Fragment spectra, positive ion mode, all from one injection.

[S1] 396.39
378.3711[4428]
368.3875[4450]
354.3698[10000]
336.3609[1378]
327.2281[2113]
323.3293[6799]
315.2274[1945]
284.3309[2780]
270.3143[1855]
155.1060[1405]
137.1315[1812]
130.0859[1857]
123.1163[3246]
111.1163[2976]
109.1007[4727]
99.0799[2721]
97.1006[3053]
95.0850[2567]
Small ions: 123.1163 C9H15+, 111.1163 C8H15+, 109.1007 C8H13+, 99.0799 C6H11O+, 97.1006 C7H13+. No confident formula. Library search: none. RT = 2167 s

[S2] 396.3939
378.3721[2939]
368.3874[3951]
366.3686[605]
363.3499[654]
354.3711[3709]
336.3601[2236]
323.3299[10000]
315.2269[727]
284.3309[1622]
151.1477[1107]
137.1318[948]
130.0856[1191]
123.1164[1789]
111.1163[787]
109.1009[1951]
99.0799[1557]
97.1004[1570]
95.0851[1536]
Small ions: 123.1164 C9H15+, 109.1009 C8H13+, 99.0799 C6H11O+, 97.1004 C7H13+, 95.0851 C7H11+. No confident formula. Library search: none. RT = 2232 s

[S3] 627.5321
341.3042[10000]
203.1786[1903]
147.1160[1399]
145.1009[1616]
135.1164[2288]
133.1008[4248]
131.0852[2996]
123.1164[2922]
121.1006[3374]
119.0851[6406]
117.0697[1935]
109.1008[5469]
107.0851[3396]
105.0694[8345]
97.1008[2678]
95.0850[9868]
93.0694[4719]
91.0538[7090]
Small ions: 119.0851 C9H11+, 109.1008 C8H13+, 105.0694 C8H9+, 95.0850 C7H11+, 91.0538 C7H7+. No confident formula. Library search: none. RT = 2266 s

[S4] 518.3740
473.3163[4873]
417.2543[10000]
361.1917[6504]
No confident formula. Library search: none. RT = 2271 s

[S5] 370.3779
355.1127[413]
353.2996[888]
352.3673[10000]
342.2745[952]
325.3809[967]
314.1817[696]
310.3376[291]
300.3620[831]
No confident formula. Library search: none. RT = 2378 s

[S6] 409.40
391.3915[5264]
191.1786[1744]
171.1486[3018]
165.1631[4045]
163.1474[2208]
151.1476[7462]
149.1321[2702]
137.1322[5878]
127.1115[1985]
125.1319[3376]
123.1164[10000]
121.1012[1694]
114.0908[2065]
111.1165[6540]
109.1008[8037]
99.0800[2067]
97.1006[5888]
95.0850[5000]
Small ions: 151.1476 C11H19+, 123.1164 C9H15+, 111.1165 C8H15+, 109.1008 C8H13+, 97.1006 C7H13+. No confident formula. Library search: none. RT = 2401 s

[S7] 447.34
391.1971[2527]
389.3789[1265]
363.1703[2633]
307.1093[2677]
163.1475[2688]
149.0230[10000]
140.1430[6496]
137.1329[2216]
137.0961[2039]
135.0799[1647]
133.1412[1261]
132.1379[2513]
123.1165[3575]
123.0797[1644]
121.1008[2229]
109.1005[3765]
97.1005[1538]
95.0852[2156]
Small ions: 163.1475 C12H19+, 140.1430 C9H18N+, 132.1379 C7H18NO+, 123.1165 C9H15+, 109.1005 C8H13+. No confident formula. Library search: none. RT = 2452 s

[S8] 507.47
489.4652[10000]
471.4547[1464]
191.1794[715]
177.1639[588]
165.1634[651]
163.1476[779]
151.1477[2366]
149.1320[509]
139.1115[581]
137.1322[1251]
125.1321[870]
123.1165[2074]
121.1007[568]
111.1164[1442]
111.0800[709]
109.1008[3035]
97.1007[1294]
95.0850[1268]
Small ions: 151.1477 C11H19+, 123.1165 C9H15+, 111.1164 C8H15+, 109.1008 C8H13+, 97.1007 C7H13+. No confident formula. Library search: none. RT = 2470 s

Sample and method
Organism: Homo sapiens
Instrument: LTQ Orbitrap Velos
Extract: MPLEx chloroform phase (lipids)
Material: primary human microvascular endothelial cells
Method: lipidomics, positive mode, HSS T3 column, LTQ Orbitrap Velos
Time: 12 h
Treatment: mock infection
Study: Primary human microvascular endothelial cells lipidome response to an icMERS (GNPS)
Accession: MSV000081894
